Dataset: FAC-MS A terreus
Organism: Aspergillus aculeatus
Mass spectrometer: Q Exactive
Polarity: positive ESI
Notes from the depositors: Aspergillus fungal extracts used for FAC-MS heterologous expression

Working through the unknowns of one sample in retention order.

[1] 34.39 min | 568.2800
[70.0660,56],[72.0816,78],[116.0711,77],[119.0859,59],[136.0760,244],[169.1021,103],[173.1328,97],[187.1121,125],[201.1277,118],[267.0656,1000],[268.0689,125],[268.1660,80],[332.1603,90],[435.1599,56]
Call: Low-mass fragments fit 169.1021 C13H13+, 119.0859 C9H11+, 116.0711 C5H10NO2+, 72.0816 C4H10N+, 70.0660 C4H8N+. No formula scored well. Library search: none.

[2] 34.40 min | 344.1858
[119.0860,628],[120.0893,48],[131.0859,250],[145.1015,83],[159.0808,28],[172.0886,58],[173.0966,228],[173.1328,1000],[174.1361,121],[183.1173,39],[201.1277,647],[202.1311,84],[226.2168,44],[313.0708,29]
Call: Low-mass fragments fit 145.1015 C11H13+, 131.0859 C10H11+, 119.0860 C9H11+. No formula scored well. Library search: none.

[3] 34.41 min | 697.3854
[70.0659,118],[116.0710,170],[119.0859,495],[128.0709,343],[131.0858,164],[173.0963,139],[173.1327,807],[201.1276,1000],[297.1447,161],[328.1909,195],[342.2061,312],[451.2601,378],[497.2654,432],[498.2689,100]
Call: Low-mass fragments fit 131.0858 C10H11+, 119.0859 C9H11+, 116.0710 C5H10NO2+, 70.0659 C4H8N+. No formula scored well. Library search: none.

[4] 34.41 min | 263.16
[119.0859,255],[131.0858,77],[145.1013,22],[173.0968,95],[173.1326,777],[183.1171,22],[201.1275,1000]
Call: Low-mass fragments fit 119.0859 C9H11+. No formula scored well. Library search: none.

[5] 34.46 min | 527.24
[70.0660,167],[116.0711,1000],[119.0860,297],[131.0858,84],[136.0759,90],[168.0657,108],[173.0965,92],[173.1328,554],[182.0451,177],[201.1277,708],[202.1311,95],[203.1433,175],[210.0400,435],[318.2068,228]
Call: Low-mass fragments fit 131.0858 C10H11+, 119.0860 C9H11+, 116.0711 C5H10NO2+, 70.0660 C4H8N+. Possible markers: 70.0660 (proline immonium). No formula scored well. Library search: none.

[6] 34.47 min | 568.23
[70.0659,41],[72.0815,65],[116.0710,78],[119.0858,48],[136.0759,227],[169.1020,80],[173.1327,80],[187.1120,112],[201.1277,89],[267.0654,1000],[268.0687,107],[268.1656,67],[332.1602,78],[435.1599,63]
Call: Low-mass fragments fit 169.1020 C13H13+, 116.0710 C5H10NO2+, 72.0815 C4H10N+. No formula scored well. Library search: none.

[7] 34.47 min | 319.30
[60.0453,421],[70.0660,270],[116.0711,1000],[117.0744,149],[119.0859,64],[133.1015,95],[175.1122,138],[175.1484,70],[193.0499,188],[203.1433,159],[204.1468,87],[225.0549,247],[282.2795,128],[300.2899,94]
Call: Low-mass fragments fit 133.1015 C10H13+, 119.0859 C9H11+, 116.0711 C5H10NO2+, 70.0660 C4H8N+, 60.0453 C2H6NO+. Possible markers: 70.0660 (proline immonium). No formula scored well. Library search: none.

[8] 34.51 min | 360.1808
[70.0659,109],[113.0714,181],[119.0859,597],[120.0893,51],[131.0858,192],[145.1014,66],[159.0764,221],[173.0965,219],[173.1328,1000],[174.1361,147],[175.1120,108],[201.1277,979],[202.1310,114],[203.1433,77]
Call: Low-mass fragments fit 159.0764 C6H11N2O3+, 145.1014 C11H13+, 131.0858 C10H11+, 119.0859 C9H11+, 113.0714 C5H9N2O+, 70.0659 C4H8N+. No formula scored well. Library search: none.

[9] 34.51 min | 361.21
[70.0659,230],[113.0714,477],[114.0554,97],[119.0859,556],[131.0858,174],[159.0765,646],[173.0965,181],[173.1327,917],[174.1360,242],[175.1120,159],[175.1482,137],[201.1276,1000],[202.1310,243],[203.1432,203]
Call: Low-mass fragments fit 159.0765 C6H11N2O3+, 131.0858 C10H11+, 119.0859 C9H11+, 114.0554 C5H8NO2+, 113.0714 C5H9N2O+, 70.0659 C4H8N+. Possible markers: 70.0659 (proline immonium). No formula scored well. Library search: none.

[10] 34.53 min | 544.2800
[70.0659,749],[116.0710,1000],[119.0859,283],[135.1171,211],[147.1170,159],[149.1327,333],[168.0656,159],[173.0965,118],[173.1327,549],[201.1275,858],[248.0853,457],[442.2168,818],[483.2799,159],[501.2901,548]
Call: Low-mass fragments fit 149.1327 C11H17+, 147.1170 C11H15+, 119.0859 C9H11+, 116.0710 C5H10NO2+, 70.0659 C4H8N+. Possible markers: 70.0659 (proline immonium). No formula scored well. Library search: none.

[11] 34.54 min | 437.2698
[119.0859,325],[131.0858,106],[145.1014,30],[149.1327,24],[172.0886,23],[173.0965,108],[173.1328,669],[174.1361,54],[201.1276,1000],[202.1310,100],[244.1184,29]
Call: Low-mass fragments fit 131.0858 C10H11+, 119.0859 C9H11+. No formula scored well. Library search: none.

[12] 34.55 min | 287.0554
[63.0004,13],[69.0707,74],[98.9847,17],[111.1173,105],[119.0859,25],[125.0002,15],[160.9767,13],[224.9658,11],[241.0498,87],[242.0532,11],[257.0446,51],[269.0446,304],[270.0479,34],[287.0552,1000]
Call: Low-mass fragments fit 69.0707 C5H9+. No formula scored well. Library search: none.

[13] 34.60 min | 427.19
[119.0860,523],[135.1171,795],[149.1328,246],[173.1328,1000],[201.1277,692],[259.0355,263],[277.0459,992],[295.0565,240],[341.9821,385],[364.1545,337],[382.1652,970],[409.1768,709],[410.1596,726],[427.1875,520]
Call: Low-mass fragments fit 149.1328 C11H17+, 119.0860 C9H11+. No formula scored well. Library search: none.

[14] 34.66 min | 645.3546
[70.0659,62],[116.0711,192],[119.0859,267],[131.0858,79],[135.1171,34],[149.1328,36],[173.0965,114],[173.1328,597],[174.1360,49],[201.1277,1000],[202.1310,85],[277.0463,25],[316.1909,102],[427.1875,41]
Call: Low-mass fragments fit 131.0858 C10H11+, 119.0859 C9H11+, 116.0711 C5H10NO2+, 70.0659 C4H8N+. No formula scored well. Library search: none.

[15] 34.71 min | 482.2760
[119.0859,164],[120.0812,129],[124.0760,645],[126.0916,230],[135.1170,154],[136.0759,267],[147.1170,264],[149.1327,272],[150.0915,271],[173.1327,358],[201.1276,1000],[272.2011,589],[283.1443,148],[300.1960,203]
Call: Low-mass fragments fit 149.1327 C11H17+, 147.1170 C11H15+, 120.0812 C8H10N+, 119.0859 C9H11+. No formula scored well. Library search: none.

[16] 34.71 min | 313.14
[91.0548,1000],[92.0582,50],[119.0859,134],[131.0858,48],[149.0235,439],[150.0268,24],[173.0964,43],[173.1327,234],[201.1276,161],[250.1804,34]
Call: Low-mass fragments fit 119.0859 C9H11+, 91.0548 C7H7+. Possible markers: 91.0548 (benzyl or tropylium). No formula scored well. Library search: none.

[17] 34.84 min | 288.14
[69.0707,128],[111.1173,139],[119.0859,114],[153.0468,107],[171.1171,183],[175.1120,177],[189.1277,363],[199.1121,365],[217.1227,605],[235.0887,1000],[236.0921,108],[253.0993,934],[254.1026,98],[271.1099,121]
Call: Low-mass fragments fit 171.1171 C13H15+, 119.0859 C9H11+, 111.1173 C8H15+, 69.0707 C5H9+. No formula scored well. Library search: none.

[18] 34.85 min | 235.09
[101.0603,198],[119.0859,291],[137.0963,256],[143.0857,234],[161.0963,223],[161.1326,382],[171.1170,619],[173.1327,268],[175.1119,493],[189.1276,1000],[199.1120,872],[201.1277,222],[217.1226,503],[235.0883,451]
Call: Low-mass fragments fit 171.1170 C13H15+, 143.0857 C11H11+, 119.0859 C9H11+. No formula scored well. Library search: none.

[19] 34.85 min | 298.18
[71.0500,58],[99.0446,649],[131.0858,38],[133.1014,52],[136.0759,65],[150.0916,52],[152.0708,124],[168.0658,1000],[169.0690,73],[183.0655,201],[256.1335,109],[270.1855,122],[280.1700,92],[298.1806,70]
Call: Low-mass fragments fit 133.1014 C10H13+, 99.0446 C5H7O2+, 71.0500 C4H7O+. No formula scored well. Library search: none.

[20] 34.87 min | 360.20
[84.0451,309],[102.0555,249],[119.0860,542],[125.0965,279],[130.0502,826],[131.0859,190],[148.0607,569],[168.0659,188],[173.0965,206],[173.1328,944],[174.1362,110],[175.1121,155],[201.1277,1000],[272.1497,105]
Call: Low-mass fragments fit 131.0859 C10H11+, 130.0502 C5H8NO3+, 125.0965 C8H13O+, 119.0860 C9H11+, 102.0555 C4H8NO2+, 84.0451 C4H6NO+. Possible markers: 84.0451 (glutamate or glutamine fragment). No formula scored well. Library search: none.

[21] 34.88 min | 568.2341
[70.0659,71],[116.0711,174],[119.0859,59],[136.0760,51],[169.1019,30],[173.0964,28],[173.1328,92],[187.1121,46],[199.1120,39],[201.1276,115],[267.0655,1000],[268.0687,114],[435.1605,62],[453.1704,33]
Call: Low-mass fragments fit 119.0859 C9H11+, 116.0711 C5H10NO2+, 70.0659 C4H8N+. No formula scored well. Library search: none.

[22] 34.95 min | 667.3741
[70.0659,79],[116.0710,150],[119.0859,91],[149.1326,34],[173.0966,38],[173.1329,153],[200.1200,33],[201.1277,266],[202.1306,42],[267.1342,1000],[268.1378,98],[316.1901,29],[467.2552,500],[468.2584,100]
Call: Low-mass fragments fit 119.0859 C9H11+, 116.0710 C5H10NO2+, 70.0659 C4H8N+. No formula scored well. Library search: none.

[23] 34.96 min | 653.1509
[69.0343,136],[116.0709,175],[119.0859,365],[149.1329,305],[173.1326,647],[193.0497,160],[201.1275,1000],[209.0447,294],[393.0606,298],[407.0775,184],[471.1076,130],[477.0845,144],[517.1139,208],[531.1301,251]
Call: Low-mass fragments fit 149.1329 C11H17+, 119.0859 C9H11+, 116.0709 C5H10NO2+, 69.0343 C4H5O+. No formula scored well. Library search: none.

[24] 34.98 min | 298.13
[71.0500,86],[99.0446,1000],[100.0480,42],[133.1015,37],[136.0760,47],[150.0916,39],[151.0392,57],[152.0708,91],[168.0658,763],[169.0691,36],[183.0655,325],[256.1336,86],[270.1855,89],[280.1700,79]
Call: Likely calcium adduct ion: CaC11H25NO4Na+. Estimated probability 0.51.

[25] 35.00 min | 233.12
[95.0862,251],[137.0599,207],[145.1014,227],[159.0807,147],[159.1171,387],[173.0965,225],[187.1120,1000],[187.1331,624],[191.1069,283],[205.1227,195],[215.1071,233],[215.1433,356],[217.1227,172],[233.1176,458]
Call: Low-mass fragments fit 95.0862 C7H11+. No formula scored well. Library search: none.

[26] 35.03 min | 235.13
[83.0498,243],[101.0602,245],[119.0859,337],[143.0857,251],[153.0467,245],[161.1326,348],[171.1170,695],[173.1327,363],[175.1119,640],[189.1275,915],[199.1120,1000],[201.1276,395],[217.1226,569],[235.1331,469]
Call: Low-mass fragments fit 101.0602 C5H9O2+, 83.0498 C5H7O+. No formula scored well. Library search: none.

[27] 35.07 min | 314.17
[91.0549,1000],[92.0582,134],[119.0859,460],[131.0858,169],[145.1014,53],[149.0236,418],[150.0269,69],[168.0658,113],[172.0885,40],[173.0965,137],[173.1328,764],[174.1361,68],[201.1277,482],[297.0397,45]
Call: Low-mass fragments fit 145.1014 C11H13+, 131.0858 C10H11+, 119.0859 C9H11+, 91.0549 C7H7+. Possible markers: 91.0549 (benzyl or tropylium). No formula scored well. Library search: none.

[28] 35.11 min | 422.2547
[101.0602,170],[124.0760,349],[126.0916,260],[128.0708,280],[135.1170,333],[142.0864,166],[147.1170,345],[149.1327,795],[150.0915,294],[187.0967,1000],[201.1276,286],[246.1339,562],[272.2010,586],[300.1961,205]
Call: Low-mass fragments fit 149.1327 C11H17+, 147.1170 C11H15+, 101.0602 C5H9O2+. No formula scored well. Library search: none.

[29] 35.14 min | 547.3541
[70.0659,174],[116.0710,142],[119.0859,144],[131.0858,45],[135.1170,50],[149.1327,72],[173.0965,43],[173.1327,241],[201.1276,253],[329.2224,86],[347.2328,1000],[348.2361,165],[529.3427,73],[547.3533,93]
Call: Low-mass fragments fit 149.1327 C11H17+, 119.0859 C9H11+, 116.0710 C5H10NO2+, 70.0659 C4H8N+. Possible markers: 70.0659 (proline immonium). No formula scored well. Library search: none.
